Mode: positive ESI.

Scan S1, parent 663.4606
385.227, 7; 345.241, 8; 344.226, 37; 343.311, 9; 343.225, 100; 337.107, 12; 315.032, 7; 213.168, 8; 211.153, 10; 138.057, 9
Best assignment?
Ion formula probably C40H64NaO6+. Retention 347 s.

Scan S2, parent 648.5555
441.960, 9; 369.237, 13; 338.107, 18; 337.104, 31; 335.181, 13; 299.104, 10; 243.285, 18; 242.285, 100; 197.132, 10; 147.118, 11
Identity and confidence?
Ion formula probably C40H74NO5+. Retention 365 s.

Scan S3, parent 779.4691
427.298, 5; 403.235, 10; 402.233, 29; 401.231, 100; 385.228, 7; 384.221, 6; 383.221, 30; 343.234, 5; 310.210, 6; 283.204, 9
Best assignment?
Ion formula probably C44H68NaO10+. Retention 367 s.

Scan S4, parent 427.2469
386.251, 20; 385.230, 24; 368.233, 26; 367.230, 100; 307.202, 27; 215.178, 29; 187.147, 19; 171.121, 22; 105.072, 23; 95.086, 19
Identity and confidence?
Ion formula probably C26H35O5+. Retention 386 s.

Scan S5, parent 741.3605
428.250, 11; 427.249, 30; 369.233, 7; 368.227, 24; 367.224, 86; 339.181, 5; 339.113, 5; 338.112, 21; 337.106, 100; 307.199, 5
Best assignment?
Formula candidates: C34H58N2NaO12S+, score 0.09. Retention 391 s.

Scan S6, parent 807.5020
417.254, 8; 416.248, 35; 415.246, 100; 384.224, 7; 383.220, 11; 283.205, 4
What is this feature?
Ion formula probably C46H72NaO10+. Retention 402 s.

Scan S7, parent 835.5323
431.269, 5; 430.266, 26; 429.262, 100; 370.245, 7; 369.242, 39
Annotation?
Ion formula probably C48H76NaO10+. Retention 410 s.

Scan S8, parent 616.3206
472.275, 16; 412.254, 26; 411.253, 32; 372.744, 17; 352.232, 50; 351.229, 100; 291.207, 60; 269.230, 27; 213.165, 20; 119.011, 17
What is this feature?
Unknown. Retention 434 s.

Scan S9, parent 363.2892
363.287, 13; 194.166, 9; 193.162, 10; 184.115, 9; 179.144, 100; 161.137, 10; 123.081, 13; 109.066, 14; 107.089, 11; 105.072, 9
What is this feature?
Ion formula probably C23H39O3+. Retention 472 s.
Structure candidates for C23H38O3 [M+H]+, most likely first: 14% methyl 11-(3,4-dimethyl-5-pentylfuran-2-yl)undec-10-enoate, CCCCCc1oc(C=CCCCCCCCCC(=O)OC)c(C)c1C | 7% C=C(C)Cc1cc(CCCCCC)oc1CCCCCCCC(=O)OC | 79% none of these

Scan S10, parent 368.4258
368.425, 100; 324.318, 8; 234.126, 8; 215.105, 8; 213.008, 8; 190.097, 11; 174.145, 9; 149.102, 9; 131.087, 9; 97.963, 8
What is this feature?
Ion formula probably C25H54N+. This scan alone may not settle the call. Retention 484 s.

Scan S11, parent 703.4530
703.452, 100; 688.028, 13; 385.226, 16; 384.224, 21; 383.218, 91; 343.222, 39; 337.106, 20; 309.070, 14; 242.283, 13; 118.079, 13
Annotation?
Not annotated. Retention 534 s.

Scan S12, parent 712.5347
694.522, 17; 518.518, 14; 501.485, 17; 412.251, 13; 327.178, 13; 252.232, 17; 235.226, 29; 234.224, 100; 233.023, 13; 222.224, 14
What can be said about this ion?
Ion formula probably C40H74NO9+. This scan alone may not settle the call. Retention 574 s.

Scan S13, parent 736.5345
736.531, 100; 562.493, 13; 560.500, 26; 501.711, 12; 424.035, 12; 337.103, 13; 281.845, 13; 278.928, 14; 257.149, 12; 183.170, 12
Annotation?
Precursor loses C6H8O6 to 560.500. Ion formula C40H75NNaO9+; adduct and structure open. This ion alone may not settle the call. Retention 595 s.

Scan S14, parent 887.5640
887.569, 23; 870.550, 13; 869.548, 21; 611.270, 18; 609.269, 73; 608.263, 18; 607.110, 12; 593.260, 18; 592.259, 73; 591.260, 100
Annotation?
Ion formula probably C55H75N4O6+. Retention 693 s.
Structure candidates for C55H74N4O6 [M+H]+, most likely first: 38% Bacteriochlorophyll B, CC=C1c2cc3[nH]c4c(c3C)C(=O)C(C(=O)OC)c4c3nc(cc4[nH]c(cc(n2)C1C)c(C(C)=O)c4C)C(C)C3CCC(=O)OCC=C(C)CCCC(C)CCCC(C)CCCC(C)C | 62% none of these

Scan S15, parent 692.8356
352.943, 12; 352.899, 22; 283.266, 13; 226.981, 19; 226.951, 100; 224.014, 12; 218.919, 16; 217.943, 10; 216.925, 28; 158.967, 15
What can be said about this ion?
Reads as inorganic or metal-containing ion. Retention 787 s.

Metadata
Organism listed for the study: Porites
Mass spectrometer: maXis
Sample: method: maXis QTOF
Data set: Coral Interface Metabolomics
Tags: Coral
